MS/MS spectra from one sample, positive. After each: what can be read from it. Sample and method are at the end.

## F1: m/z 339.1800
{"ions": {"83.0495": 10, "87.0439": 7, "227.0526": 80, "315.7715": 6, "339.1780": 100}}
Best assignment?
Ion C16H28NaO6+, likely [M+Na]+ of C16H28O6; structure open. This scan alone may not settle the call. It comes off at 4.9 min.
Peak assignments: 83.0495: C5H7O+; 87.0439: C4H7O2+; 227.0526: C8H12NaO6+ (loss of C8H16); 339.1780: C16H28NaO6+ (precursor)

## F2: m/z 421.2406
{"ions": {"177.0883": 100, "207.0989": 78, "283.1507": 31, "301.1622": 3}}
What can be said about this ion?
Likely COCOCN(COC)c1nc(N(COC)COC)nc(N(COC)COC)n1 (C16H32N6O7, [M+H]+). It comes off at 3.7 min.
Peak assignments: 177.0883: C7H9N6+; 207.0989: C8H11N6O+; 283.1507: C10H23N2O7+ (loss of C6H10N4)
Possible structures for C16H32N6O7 [M+H]+ (probability): COCOCN(COC)c1nc(N(COC)COC)nc(N(COC)COC)n1 (75%); something else (25%)

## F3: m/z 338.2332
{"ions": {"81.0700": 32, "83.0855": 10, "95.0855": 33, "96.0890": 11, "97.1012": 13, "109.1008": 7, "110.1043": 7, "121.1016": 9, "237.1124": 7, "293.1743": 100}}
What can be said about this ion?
Losses from the precursor: C2H7N to 293.1743. Tentative formulas, best first: C19H32NO4+ (79% of fragment height). Assuming C19H32NO4+: main product ions: 293.1743 C17H25O4+, 237.1124 C13H17O4+, 121.1016 C9H13+, 109.1008 C8H13+, 97.1012 C7H13+, 95.0855 C7H11+, 83.0855 C6H11+, 81.0700 C6H9+. It comes off at 5.3 min.

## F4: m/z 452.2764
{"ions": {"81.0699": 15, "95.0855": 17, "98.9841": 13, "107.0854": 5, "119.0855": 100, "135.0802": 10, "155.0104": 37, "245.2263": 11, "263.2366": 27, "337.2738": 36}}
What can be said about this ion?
Ion formula probably C21H43NO7P+. It comes off at 5.3 min.
Peak assignments: 81.0699: C6H9+; 95.0855: C7H11+; 98.9841: H4O4P+; 107.0854: C8H11+; 119.0855: C9H11+; 135.0802: C9H11O+; 155.0104: C3H8O5P+; 245.2263: C18H29+; 263.2366: C18H31O+ (loss of C3H12NO6P)

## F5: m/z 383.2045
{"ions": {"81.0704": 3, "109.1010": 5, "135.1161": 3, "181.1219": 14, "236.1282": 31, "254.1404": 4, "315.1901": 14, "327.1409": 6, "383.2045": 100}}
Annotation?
Ion formula probably C18H32NaO7+. This spectrum alone may not be enough to confirm it. It comes off at 5.4 min.

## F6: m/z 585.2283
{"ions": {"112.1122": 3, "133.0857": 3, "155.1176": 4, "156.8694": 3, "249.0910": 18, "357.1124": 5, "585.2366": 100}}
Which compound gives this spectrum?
Fragments with one fitting formula: 112.1122 C7H14N+. Tentative formulas, best first: C26H37N2O13+ (88% of fragment height). It comes off at 3.0 min.

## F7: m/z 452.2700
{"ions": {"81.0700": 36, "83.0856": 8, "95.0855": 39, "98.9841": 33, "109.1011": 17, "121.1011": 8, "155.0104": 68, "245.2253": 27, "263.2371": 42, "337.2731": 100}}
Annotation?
Fragments with one fitting formula: 121.1011 C9H13+, 109.1011 C8H13+, 95.0855 C7H11+, 83.0856 C6H11+, 81.0700 C6H9+. It comes off at 5.2 min.

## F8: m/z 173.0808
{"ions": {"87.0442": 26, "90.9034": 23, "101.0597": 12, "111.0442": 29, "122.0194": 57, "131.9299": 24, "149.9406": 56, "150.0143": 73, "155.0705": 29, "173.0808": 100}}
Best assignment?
Composition C8H13O4+; not identified further. Possibly formed in the source. Some main peaks are unassigned, so the spectrum may be mixed. It comes off at 2.4 min.

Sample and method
Organism: Zea mays
Instrument: Q-Exactive
Preparation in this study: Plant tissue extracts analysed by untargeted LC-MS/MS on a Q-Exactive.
This injection: treatment: uninoculated control; material: root; time: time point T1
Dataset: Corn Time Laps II
